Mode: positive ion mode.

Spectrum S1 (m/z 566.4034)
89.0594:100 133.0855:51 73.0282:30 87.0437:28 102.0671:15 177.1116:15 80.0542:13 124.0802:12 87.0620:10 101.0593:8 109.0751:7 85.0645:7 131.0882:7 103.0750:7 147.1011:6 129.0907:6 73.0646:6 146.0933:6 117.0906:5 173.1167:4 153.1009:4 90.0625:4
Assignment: Candidate ion formulas, none certain: C32H56NO7+ 0.57. Under C32H56NO7+: fragments: 173.1167 C9H17O3+, 147.1011 C7H15O3+, 129.0907 C7H13O2+, 117.0906 C6H13O2+, 103.0750 C5H11O2+, 101.0593 C5H9O2+, 87.0437 C4H7O2+, 85.0645 C5H9O+, 73.0646 C4H9O+, 73.0282 C3H5O2+. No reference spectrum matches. RT = 25.8 min

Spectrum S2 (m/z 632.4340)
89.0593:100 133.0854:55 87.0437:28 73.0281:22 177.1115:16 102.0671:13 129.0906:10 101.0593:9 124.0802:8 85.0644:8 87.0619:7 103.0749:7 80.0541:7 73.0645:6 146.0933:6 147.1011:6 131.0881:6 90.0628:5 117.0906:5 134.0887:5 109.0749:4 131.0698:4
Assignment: Candidate ion formulas, none certain: C33H62NO10+ 0.54. Under C33H62NO10+: fragment formulas: 177.1115 C8H17O4+, 147.1011 C7H15O3+, 133.0854 C6H13O3+, 131.0698 C6H11O3+, 129.0906 C7H13O2+, 117.0906 C6H13O2+, 103.0749 C5H11O2+, 101.0593 C5H9O2+, 89.0593 C4H9O2+, 87.0437 C4H7O2+, 85.0644 C5H9O+, 73.0645 C4H9O+, 73.0281 C3H5O2+. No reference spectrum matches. RT = 25.7 min

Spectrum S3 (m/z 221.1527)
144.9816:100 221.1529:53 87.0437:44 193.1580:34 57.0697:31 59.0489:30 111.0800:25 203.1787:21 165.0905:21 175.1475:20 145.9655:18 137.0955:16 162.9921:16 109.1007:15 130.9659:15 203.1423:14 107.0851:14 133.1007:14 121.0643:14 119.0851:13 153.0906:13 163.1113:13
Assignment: C14H21O2+; most likely C14H20O2 as [M+H]+. No structure assigned. RT = 25.6 min.
Assigned peaks: 57.0697 C4H9+; 59.0489 C3H7O+; 87.0437 C4H7O2+; 107.0851 C8H11+; 109.1007 C8H13+; 111.0800 C7H11O+; 119.0851 C9H11+; 121.0643 C8H9O+; 133.1007 C10H13+; 137.0955 C9H13O+; 153.0906 C9H13O2+; 163.1113 C11H15O+; 165.0905 C10H13O2+; 175.1475 C13H19+; 193.1580 C13H21O+; 203.1423 C14H19O+; 221.1529 precursor

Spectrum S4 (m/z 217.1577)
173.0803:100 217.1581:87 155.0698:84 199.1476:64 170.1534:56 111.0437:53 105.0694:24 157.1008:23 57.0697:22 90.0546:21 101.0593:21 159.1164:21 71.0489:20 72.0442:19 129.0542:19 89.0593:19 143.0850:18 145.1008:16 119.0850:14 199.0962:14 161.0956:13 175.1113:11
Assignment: Best ion formula, uncertain: C15H21O+. RT = 25.6 min

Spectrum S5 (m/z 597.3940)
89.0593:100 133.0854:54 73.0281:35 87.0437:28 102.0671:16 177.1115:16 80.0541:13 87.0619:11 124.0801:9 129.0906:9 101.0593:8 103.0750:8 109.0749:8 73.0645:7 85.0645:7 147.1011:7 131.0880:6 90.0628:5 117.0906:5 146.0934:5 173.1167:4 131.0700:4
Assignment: Small ions: 147.1011 C7H15O3+, 133.0854 C6H13O3+, 129.0906 C7H13O2+, 103.0750 C5H11O2+, 101.0593 C5H9O2+, 89.0593 C4H9O2+, 87.0437 C4H7O2+, 85.0645 C5H9O+, 73.0645 C4H9O+, 73.0281 C3H5O2+. Formula: undetermined. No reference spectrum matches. RT = 25.6 min

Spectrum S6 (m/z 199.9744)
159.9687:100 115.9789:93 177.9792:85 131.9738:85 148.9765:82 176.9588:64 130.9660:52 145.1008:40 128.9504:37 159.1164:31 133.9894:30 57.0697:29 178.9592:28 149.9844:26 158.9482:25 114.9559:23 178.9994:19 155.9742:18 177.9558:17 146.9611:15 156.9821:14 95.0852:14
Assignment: Likely inorganic or metal-containing ion. RT = 25.7 min

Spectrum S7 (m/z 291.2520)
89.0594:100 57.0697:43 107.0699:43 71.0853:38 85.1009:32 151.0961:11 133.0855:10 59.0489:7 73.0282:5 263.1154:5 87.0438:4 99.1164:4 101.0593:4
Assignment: [M+H]+ of C16H34O4; a weak lead is 2-[2-(2-decoxyethoxy)ethoxy]ethanol, CCCCCCCCCCOCCOCCOCCO or something close to it. Likely class: Organooxygen compounds. RT = 25.8 min.
Possible structures for C16H34O4 [M+H]+ (probability): 0.55 2-[2-(2-decoxyethoxy)ethoxy]ethanol, CCCCCCCCCCOCCOCCOCCO; 0.04 2-[2-(2-decan-2-yloxyethoxy)ethoxy]ethanol, CCCCCCCCC(C)OCCOCCOCCO; 0.41 none of these
Assigned peaks: 57.0697 C4H9+; 59.0489 C3H7O+; 71.0853 C5H11+; 73.0282 C3H5O2+; 85.1009 C6H13+; 107.0699 C4H11O3+; 151.0961 C6H15O4+

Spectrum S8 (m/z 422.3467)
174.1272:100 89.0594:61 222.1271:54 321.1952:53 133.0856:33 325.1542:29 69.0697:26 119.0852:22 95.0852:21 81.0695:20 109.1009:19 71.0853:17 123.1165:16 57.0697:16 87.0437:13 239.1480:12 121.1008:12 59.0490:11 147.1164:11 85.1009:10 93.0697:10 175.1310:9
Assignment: Small ions: 174.1272 C12H16N+, 147.1164 C11H15+, 133.0856 C6H13O3+, 123.1165 C9H15+, 121.1008 C9H13+, 119.0852 C9H11+, 109.1009 C8H13+, 95.0852 C7H11+, 93.0697 C7H9+, 89.0594 C4H9O2+, 87.0437 C4H7O2+, 85.1009 C6H13+, 81.0695 C6H9+, 71.0853 C5H11+, 69.0697 C5H9+, 59.0490 C3H7O+, 57.0697 C4H9+. Candidate ion formulas, none certain: C22H48NO6+ 0.26. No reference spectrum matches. RT = 25.8 min

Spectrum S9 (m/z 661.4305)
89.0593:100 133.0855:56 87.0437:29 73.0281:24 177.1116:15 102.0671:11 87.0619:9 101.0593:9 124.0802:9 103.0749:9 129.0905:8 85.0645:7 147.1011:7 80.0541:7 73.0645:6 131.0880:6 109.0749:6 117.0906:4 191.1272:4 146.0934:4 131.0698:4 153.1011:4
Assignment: Small ions: 147.1011 C7H15O3+, 133.0855 C6H13O3+, 129.0905 C7H13O2+, 103.0749 C5H11O2+, 101.0593 C5H9O2+, 89.0593 C4H9O2+, 87.0437 C4H7O2+, 85.0645 C5H9O+, 73.0645 C4H9O+, 73.0281 C3H5O2+. Candidate ion formulas, none certain: C38H61O9+ 0.10. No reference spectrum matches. RT = 25.7 min

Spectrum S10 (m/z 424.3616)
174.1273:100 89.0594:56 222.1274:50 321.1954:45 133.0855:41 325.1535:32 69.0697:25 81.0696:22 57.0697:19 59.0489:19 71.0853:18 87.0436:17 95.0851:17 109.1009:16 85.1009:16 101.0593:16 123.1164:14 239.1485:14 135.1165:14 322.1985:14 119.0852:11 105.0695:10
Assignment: Best ion formula, uncertain: C22H50NO6+. This scan alone may not settle the call. RT = 25.8 min.
Assigned peaks: 57.0697 C4H9+; 59.0489 C3H7O+; 69.0697 C5H9+; 71.0853 C5H11+; 81.0696 C6H9+; 85.1009 C6H13+; 87.0436 C4H7O2+; 95.0851 C7H11+; 101.0593 C5H9O2+; 105.0695 C8H9+; 109.1009 C8H13+; 119.0852 C9H11+; 123.1164 C9H15+; 135.1165 C10H15+; 174.1273 C12H16N+; 239.1485 C10H23O6+

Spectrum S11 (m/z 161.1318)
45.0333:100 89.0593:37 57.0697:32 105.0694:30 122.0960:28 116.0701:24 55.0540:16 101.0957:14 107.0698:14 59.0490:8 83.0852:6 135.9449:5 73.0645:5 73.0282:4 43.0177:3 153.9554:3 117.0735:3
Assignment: Composition C12H17+; not identified further. Another ion of the same compound would help confirm this. Some main peaks are unassigned, so the spectrum may be mixed. RT = 25.7 min

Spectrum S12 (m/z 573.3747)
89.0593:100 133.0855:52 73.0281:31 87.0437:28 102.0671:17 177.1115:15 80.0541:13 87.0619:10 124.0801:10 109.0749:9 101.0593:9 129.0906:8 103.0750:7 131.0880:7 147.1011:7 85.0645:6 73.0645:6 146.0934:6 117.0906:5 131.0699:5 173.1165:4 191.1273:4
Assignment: Small ions: 147.1011 C7H15O3+, 133.0855 C6H13O3+, 129.0906 C7H13O2+, 117.0906 C6H13O2+, 103.0750 C5H11O2+, 101.0593 C5H9O2+, 89.0593 C4H9O2+, 87.0437 C4H7O2+, 85.0645 C5H9O+, 73.0645 C4H9O+, 73.0281 C3H5O2+. Candidate ion formulas, none certain: C34H53O7+ 0.17. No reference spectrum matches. RT = 25.8 min

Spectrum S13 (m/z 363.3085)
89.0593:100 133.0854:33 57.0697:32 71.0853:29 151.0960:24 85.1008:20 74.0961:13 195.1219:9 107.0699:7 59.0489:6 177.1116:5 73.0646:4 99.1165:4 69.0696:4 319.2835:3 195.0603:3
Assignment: [M+H]+ of C20H42O5; a weak lead is 2-[2-[2-[2-(5-methylundecoxy)ethoxy]ethoxy]ethoxy]ethanol, CCCCCCC(C)CCCCOCCOCCOCCOCCO or something close to it. Likely class: Organooxygen compounds. RT = 25.7 min.
Possible structures for C20H42O5 [M+H]+ (probability): 0.30 3,6,9,12-Tetraoxatetracosan-1-ol, CCCCCCCCCCCCOCCOCCOCCOCCO; 0.07 2-[2-[2-[2-(3-methylundecoxy)ethoxy]ethoxy]ethoxy]ethanol, CCCCCCCCC(C)CCOCCOCCOCCOCCO; 0.06 2-[2-[2-[2-(5-methylundecoxy)ethoxy]ethoxy]ethoxy]ethanol, CCCCCCC(C)CCCCOCCOCCOCCOCCO; 0.03 2-[2-[2-[2-(4-methylundecoxy)ethoxy]ethoxy]ethoxy]ethanol, CCCCCCCC(C)CCCOCCOCCOCCOCCO; 0.54 none of these
Assigned peaks: 57.0697 C4H9+; 59.0489 C3H7O+; 71.0853 C5H11+; 73.0646 C4H9O+; 85.1008 C6H13+; 107.0699 C4H11O3+; 151.0960 C6H15O4+; 195.1219 C8H19O5+

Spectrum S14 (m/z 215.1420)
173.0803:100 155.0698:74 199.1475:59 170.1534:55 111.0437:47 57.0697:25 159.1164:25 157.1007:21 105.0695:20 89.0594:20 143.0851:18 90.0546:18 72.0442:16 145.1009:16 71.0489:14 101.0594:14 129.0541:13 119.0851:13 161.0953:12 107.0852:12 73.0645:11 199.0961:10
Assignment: Composition C15H19O+; not identified further. Another ion of the same compound would help confirm this. Some main peaks are unassigned, so the spectrum may be mixed. RT = 25.7 min

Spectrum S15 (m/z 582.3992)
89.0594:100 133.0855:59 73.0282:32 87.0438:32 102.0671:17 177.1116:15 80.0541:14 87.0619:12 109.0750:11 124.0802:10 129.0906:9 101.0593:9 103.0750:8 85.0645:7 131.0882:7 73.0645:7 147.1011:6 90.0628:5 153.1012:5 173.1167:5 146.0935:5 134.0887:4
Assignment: Small ions: 147.1011 C7H15O3+, 133.0855 C6H13O3+, 129.0906 C7H13O2+, 103.0750 C5H11O2+, 101.0593 C5H9O2+, 89.0594 C4H9O2+, 87.0438 C4H7O2+, 85.0645 C5H9O+, 73.0645 C4H9O+, 73.0282 C3H5O2+. Candidate ion formulas, none certain: C32H56NO8+ 0.09. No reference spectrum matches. RT = 25.7 min

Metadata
Source: Archangium primigenium
Mass spectrometer: Orbitrap Fusion
Method: Orbitrap Fusion
Data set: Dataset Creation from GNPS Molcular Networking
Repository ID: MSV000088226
